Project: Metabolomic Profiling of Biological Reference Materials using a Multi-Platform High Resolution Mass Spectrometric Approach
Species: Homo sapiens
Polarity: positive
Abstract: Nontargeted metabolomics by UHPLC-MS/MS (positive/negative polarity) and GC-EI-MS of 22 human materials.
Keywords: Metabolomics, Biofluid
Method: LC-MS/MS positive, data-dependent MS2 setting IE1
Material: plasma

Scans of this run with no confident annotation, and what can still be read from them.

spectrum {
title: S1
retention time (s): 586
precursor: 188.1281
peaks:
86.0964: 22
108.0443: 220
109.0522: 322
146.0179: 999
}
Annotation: Best ion formula, uncertain: C9H18NO3+.

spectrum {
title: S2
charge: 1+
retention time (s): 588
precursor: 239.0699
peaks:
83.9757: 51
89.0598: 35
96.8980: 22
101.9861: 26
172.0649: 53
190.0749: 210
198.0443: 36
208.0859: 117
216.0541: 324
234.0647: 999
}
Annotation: Likely calcium adduct ion: CaC9H15N2O3+. (p = 0.78)

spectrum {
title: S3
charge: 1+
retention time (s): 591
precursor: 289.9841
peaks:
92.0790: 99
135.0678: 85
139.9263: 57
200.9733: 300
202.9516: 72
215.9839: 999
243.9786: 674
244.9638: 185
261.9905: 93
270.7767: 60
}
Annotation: Likely inorganic or metal-containing ion. (p = 0.80)

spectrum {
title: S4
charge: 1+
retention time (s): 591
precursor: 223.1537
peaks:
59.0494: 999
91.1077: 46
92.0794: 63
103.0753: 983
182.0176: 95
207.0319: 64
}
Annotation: [M+H]+ of C10H22O5, probably Tetraglyme, COCCOCCOCCOCCOC. Class: Organooxygen compounds. (p = 0.84).
Structure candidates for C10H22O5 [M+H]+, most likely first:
  Tetraglyme, COCCOCCOCCOCCOC (0.84)
  none of these (0.16)
Peak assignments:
  59.0494: C3H7O+
  103.0753: C5H11O2+

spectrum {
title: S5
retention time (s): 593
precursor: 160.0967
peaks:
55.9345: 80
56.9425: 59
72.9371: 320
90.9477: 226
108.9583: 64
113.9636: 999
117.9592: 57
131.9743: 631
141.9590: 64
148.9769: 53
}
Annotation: Best ion formula, uncertain: C7H14NO3+. This scan alone may not settle the call. Some main peaks are unassigned, so the spectrum may be mixed.

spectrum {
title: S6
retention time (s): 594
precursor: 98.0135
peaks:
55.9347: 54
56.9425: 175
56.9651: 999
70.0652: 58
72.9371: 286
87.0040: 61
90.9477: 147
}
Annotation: Likely inorganic or metal-containing ion. (p = 0.80)

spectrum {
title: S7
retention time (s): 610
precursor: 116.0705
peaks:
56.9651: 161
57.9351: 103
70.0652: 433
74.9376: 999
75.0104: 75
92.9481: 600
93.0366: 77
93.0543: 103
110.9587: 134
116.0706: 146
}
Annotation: The ion is C5H10NO2+. Some main peaks are unassigned, so the spectrum may be mixed.

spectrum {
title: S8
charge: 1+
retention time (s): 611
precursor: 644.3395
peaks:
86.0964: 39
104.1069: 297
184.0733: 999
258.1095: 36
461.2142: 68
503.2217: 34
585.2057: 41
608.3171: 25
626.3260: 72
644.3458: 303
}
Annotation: By mass alone: 104.1069 C5H14NO+. Often a marker: 104.1069 (choline); isomers are possible. Tentative formulas, best first: C30H50N3O12+, score 0.09.

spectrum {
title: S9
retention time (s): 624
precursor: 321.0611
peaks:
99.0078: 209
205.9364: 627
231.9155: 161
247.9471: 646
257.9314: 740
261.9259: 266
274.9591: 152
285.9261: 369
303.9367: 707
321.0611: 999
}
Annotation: Likely inorganic or metal-containing ion. (p = 0.80)

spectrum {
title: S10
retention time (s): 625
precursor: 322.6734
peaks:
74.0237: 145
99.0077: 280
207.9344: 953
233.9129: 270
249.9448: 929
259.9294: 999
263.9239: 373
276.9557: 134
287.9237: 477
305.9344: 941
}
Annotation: Likely inorganic or metal-containing ion. (p = 0.80)

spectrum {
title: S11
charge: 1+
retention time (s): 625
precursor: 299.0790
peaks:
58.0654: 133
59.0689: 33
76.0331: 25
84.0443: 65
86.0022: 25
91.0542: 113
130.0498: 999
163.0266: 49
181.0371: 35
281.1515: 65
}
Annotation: By mass alone: 130.0498 C5H8NO3+, 91.0542 C7H7+, 84.0443 C4H6NO+, 58.0654 C3H8N+. Tentative formulas, best first: C13H16ClN2O4+, score 0.39.

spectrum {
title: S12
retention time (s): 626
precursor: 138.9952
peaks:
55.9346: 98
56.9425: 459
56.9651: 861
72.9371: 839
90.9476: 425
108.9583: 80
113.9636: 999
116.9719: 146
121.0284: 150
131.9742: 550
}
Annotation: Likely inorganic or metal-containing ion. (p = 0.80)

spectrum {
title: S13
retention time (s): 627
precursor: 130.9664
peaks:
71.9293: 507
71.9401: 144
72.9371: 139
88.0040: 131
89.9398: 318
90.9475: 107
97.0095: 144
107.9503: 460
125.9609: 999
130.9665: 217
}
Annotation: Likely inorganic or metal-containing ion. (p = 0.80)

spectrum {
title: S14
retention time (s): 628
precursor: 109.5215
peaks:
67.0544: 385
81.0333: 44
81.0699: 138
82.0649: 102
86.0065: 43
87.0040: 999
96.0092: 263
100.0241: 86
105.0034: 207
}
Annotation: No annotation.

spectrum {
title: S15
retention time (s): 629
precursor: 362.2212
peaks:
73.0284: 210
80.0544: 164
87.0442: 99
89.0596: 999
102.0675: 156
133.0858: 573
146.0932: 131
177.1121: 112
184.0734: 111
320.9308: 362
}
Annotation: By mass alone: 133.0858 C6H13O3+, 89.0596 C4H9O2+, 87.0442 C4H7O2+, 73.0284 C3H5O2+. Often a marker: 133.0858 (polyethylene glycol unit), 89.0596 (polyethylene glycol unit); isomers are possible.

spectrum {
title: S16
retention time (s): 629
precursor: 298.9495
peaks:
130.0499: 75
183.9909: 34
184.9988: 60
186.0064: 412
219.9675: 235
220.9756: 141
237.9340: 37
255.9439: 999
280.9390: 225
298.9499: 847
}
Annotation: Likely inorganic or metal-containing ion. (p = 0.80)

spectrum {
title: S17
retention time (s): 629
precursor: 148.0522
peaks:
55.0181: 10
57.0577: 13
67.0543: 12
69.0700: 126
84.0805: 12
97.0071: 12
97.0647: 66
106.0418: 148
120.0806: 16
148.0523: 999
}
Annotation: Best ion formula, uncertain: C6H11ClNO+. (p = 0.71).
Peak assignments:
  55.0181: C3H3O+ (loss of C3H8ClN)
  67.0543: C5H7+ (loss of CH4ClNO)
  69.0700: C5H9+ (loss of CH2ClNO)
  84.0805: C5H10N+ (loss of CHClO)
  97.0647: C6H9O+ (loss of H2ClN)
  106.0418: C4H9ClN+ (loss of C2H2O)
  148.0523: C6H11ClNO+ (precursor)

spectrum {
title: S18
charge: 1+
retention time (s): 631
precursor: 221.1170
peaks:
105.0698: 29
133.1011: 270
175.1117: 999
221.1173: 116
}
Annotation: Likely formula C13H16O3 ([M+H]+, ion C13H17O3+). (p = 0.89).
Structure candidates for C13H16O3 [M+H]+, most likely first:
  1-Oxo-ibuprofen, CC(C)C(=O)c1ccc(C(C)C(=O)O)cc1 (0.47)
  2-[3-(2-methylpropanoyl)phenyl]propanoic acid, CC(C)C(=O)c1cccc(C(C)C(=O)O)c1 (0.04)
  none of these (0.49)
Peak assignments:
  133.1011: C10H13+ (loss of C3H4O3)
  175.1117: C12H15O+ (loss of CH2O2)
  221.1173: C13H17O3+ (precursor)

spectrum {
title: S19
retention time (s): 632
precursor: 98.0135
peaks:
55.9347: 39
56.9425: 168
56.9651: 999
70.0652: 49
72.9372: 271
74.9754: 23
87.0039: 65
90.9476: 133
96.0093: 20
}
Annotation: Likely inorganic or metal-containing ion. (p = 0.80)

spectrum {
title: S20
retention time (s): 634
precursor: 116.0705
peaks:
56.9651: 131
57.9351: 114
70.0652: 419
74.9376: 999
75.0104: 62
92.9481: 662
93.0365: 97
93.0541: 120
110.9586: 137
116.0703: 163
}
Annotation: The ion is C5H10NO2+. Some main peaks are unassigned, so the spectrum may be mixed.

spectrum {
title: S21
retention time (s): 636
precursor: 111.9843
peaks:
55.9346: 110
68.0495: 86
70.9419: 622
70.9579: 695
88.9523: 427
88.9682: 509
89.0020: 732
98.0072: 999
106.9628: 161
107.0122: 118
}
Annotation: Likely inorganic or metal-containing ion. (p = 0.80)

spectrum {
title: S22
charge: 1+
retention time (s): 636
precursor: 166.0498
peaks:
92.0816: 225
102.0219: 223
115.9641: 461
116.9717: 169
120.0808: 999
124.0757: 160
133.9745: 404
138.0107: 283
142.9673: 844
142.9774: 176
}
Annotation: Best ion formula, uncertain: C8H8NO3+. Another ion of the same compound would help confirm this.

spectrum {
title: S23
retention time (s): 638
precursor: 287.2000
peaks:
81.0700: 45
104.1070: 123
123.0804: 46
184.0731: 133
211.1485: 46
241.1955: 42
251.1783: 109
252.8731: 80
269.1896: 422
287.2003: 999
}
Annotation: Neutral losses: H2O to 269.1896, 2 H2O to 251.1783. By mass alone: 123.0804 C8H11O+, 81.0700 C6H9+.

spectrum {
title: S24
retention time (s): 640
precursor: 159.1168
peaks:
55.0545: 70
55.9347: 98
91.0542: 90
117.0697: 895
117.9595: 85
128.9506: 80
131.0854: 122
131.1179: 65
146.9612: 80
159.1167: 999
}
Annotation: The ion is C12H15+. This scan alone may not settle the call. (p = 0.98).
Peak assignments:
  55.0545: C4H7+
  91.0542: C7H7+ (loss of C5H8)
  117.0697: C9H9+ (loss of C3H6)
  131.0854: C10H11+ (loss of C2H4)
  159.1167: C12H15+ (precursor)

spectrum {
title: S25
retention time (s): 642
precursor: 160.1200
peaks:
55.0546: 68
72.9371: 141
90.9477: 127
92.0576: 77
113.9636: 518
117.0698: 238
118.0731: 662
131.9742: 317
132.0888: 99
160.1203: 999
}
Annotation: The ion is C12H15+. What was isolated is the M+1 isotope of that ion.

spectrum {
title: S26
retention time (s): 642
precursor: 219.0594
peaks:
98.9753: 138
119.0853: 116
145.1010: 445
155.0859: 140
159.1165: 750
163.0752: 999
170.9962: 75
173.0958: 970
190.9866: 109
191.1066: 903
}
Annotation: By mass alone: 155.0859 C12H11+, 119.0853 C9H11+.

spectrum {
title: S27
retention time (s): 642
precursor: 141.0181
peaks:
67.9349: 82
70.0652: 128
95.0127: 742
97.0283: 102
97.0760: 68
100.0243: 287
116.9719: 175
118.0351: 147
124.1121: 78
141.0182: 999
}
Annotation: Neutral losses: CO2 to 97.0283, CH2O2 to 95.0127. By mass alone: 97.0283 C5H5O2+, 95.0127 C5H3O2+.

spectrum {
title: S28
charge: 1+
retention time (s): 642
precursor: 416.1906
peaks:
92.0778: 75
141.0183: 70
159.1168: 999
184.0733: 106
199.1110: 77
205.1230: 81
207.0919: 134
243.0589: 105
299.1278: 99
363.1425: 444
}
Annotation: Likely formula C19H26O9 ([M+NH4]+, ion C19H30NO9+). This scan alone may not settle the call. (p = 0.89).
Peak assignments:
  141.0183: C6H5O4+
  159.1168: C12H15+
  184.0733: C9H12O4+•
  199.1110: C14H15O+
  205.1230: C13H17O2+
  299.1278: C18H19O4+
  363.1425: C19H23O7+ (loss of 2 H2O + NH3)

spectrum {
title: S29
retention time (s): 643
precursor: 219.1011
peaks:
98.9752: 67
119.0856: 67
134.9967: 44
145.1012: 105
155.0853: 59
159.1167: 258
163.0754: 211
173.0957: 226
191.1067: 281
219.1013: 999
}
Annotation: The ion is C13H15O3+. Class: Phenylpropanoic acids. (p = 1.00).
Structure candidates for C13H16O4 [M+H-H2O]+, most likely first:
  Ibuprofen carboxy acid, CC(Cc1ccc(C(C)C(=O)O)cc1)C(=O)O (0.30)
  none of these (0.70)
Peak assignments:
  119.0856: C9H11+
  145.1012: C11H13+ (loss of C2H2O3)
  155.0853: C12H11+ (loss of CH2O2 + H2O)
  163.0754: C10H11O2+ (loss of C3H4O)
  173.0957: C12H13O+ (loss of CH2O2)
  191.1067: C12H15O2+ (loss of CO)
  219.1013: C13H15O3+ (precursor)

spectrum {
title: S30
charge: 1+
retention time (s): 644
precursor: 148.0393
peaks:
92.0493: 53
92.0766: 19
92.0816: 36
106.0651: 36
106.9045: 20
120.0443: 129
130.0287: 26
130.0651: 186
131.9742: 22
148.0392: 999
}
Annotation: The ion is C8H6NO2+.
